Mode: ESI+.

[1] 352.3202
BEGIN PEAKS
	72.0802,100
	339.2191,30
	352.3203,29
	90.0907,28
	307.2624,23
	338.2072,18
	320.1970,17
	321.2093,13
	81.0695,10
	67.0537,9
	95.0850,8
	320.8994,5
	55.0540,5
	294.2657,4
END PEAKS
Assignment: Tentatively 2-(dimethylamino)ethyl (9Z,12Z)-octadeca-9,12-dienoate, CCCCCC=CCC=CCCCCCCCC(=O)OCCN(C)C or a related isomer (C22H41NO2, [M+H]+). Likely class: Fatty Acyls. Confidence 0.53. It comes off at 17.8 min.
Annotated peaks: 352.3203 precursor; 95.0850 C7H11+; 90.0907 C4H12NO+; 81.0695 C6H9+; 72.0802 C4H10N+; 67.0537 C5H7+; 55.0540 C4H7+
Candidates for C22H41NO2 [M+H]+, with the chance of each: 2-(dimethylamino)ethyl (9Z,12Z)-octadeca-9,12-dienoate, CCCCCC=CCC=CCCCCCCCC(=O)OCCN(C)C, p=53%; CCCCCC=CCC=CCCCCCCCC(=O)OC(C)N(C)C (in silico), p=3%; something else, p=44%

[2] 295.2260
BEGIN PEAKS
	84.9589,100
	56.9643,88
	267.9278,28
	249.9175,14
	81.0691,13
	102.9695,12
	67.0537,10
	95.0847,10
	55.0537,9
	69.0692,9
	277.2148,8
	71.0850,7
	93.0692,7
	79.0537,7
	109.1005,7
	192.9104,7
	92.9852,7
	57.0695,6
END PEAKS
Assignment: Ion formula probably C18H31O3+. Some main peaks are unassigned, so the spectrum may be mixed. It comes off at 17.8 min.

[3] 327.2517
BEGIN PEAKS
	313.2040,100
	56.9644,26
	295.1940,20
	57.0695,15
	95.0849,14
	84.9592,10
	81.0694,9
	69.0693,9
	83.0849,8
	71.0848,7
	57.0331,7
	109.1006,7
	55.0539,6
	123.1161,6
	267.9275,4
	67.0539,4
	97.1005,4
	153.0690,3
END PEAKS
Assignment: Ion formula probably C19H35O4+. The call may need more than this one scan. Some main peaks are unassigned, so the spectrum may be mixed. It comes off at 17.8 min.

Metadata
Source: Homo sapiens
Instrument: Orbitrap Fusion Lumos
Preparation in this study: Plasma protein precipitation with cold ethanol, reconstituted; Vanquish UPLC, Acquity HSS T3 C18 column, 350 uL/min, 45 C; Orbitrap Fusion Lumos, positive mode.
Run details: method: C18 HSS T3, positive mode; extract: cold ethanol protein precipitation; material: plasma (NIST SRM 1950)
Title: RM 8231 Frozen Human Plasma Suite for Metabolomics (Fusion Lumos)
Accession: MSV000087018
